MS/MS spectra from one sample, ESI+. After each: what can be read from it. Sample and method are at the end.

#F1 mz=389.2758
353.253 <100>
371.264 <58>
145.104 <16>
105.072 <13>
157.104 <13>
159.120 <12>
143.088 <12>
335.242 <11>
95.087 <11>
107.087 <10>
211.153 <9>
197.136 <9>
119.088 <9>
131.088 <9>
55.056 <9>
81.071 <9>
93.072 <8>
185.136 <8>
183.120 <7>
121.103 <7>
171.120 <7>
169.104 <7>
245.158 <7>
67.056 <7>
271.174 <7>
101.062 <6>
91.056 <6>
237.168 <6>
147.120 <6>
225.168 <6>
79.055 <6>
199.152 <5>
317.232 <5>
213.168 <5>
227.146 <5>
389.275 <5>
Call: Candidate ion formulas, none certain: C18H37N4O5+, score 0.12. Losses from the precursor: H2O to 371.264, 2 H2O to 353.253. Eluted at 5.5 min.

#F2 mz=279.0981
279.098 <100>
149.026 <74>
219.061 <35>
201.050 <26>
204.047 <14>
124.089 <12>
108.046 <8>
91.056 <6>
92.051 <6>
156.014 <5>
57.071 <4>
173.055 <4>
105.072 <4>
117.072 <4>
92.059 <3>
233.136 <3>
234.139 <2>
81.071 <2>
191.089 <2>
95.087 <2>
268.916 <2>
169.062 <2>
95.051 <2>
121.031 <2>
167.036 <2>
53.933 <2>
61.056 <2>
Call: Losses from the precursor: C6H6 to 201.050. Small ions: 173.055 C6H9N2O4+. Eluted at 5.8 min.

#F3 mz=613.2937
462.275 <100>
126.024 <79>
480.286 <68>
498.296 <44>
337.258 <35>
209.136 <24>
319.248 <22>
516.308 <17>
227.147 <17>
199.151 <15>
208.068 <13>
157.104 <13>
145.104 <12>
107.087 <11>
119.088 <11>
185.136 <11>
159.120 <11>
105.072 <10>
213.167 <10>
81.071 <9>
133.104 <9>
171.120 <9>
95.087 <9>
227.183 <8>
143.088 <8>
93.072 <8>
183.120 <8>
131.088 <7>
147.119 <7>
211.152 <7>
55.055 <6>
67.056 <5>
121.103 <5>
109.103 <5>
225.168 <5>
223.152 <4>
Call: Candidate ion formulas, none certain: C33H45N2O7S+, score 0.17. Eluted at 4.8 min.

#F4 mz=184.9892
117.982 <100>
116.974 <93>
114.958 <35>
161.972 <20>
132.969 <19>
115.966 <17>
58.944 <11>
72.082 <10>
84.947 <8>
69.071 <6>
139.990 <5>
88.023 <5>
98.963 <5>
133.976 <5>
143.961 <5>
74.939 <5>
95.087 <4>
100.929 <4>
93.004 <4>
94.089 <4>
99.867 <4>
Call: Reads as inorganic or metal-containing ion. Eluted at 5.2 min.

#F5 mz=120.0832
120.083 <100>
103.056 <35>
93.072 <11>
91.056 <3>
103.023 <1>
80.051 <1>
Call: Losses from the precursor: NH3 to 103.056, HCN to 93.072. Eluted at 5.4 min.

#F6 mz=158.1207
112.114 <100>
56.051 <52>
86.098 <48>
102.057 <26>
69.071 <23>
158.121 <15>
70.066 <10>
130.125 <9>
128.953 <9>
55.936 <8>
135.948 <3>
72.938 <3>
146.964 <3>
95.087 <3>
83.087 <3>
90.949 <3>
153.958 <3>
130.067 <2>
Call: Losses from the precursor: CH2O2 to 112.114, C4H8 to 102.057. Eluted at 4.9 min.

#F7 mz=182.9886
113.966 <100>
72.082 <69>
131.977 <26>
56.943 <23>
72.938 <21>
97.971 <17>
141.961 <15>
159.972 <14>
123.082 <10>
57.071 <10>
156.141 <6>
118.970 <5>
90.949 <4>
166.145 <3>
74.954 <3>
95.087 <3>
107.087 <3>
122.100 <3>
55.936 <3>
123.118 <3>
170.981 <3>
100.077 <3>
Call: Reads as inorganic or metal-containing ion. A better scan would help confirm this. Eluted at 5.7 min.

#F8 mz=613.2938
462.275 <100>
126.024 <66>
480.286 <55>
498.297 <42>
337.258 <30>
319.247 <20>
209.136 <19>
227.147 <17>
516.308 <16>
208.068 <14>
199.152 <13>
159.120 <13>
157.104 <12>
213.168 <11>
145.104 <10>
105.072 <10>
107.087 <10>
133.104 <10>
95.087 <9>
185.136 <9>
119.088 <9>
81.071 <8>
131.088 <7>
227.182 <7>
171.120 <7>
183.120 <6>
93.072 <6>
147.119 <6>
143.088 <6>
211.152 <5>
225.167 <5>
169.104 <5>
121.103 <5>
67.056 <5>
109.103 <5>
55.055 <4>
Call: Candidate ion formulas, none certain: C33H45N2O7S+, score 0.20. Eluted at 5.5 min.

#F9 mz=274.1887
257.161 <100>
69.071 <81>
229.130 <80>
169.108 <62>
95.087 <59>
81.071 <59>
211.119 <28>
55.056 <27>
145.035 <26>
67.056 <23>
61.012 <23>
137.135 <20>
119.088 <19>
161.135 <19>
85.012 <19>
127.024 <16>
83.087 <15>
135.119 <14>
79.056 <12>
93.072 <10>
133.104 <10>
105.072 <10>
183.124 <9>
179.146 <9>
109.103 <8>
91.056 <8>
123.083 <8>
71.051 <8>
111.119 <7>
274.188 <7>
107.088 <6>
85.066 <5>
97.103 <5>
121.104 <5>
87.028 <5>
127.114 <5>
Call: Losses from the precursor: NH3 to 257.161, C2H7N to 229.130. Eluted at 5.4 min.

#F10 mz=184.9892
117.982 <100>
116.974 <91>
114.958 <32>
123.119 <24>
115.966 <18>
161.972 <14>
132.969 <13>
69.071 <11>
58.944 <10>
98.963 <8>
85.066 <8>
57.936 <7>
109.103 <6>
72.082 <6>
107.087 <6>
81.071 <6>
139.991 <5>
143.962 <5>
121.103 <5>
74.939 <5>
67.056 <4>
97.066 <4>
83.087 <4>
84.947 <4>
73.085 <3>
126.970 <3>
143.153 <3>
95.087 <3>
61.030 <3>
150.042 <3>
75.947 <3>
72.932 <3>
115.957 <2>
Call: Reads as inorganic or metal-containing ion. A better scan would help confirm this. Eluted at 5.6 min.

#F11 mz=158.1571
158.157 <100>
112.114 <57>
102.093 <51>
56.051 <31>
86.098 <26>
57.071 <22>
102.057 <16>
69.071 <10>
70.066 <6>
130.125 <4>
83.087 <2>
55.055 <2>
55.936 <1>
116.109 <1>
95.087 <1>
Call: Losses from the precursor: C2H6O to 112.114, C4H8 to 102.093. Eluted at 5.9 min.

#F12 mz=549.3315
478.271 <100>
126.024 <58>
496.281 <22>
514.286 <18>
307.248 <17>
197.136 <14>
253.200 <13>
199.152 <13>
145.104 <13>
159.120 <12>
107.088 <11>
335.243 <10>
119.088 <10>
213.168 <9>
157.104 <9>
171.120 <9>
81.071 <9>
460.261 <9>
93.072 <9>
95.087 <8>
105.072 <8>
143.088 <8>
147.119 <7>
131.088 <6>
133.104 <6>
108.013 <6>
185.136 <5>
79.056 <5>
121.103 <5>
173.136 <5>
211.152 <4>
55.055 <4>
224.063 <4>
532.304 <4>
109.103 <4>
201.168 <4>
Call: Candidate ion formulas, none certain: C25H49N4O7S+, score 0.21. Eluted at 5.1 min.

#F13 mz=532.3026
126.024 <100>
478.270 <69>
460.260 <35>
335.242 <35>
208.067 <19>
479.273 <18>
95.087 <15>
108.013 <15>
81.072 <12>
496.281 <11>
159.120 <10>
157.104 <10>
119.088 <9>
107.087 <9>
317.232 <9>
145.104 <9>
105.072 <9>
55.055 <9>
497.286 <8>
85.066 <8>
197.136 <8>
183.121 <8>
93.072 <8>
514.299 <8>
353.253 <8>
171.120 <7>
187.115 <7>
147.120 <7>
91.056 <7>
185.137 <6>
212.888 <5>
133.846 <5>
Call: Losses from the precursor: 2 H2O to 496.281, 3 H2O to 478.270. Eluted at 5.0 min.

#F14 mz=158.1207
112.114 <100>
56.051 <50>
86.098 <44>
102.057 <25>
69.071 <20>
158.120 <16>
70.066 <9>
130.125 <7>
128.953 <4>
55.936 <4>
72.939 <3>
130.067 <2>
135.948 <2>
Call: Losses from the precursor: CH2O2 to 112.114, C4H8 to 102.057. Eluted at 5.3 min.

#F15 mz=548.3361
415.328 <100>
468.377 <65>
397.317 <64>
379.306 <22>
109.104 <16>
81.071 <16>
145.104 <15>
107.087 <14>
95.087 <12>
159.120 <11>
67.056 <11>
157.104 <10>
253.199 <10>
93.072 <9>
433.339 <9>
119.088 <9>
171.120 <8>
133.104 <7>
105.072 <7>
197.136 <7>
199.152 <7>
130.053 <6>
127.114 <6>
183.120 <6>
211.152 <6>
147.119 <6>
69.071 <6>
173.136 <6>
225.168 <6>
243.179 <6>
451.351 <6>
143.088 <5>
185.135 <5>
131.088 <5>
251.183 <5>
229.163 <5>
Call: Tentative composition C26H50N3O7S+. This ion alone may not settle the call. Eluted at 5.5 min.

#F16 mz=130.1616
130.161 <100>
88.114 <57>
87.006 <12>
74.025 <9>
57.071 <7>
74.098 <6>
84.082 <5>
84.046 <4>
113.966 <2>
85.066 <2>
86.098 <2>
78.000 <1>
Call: Losses from the precursor: C3H6 to 88.114, C4H8 to 74.098. Eluted at 5.7 min.

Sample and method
Species: Mus musculus
MS platform: Q Exactive
Project: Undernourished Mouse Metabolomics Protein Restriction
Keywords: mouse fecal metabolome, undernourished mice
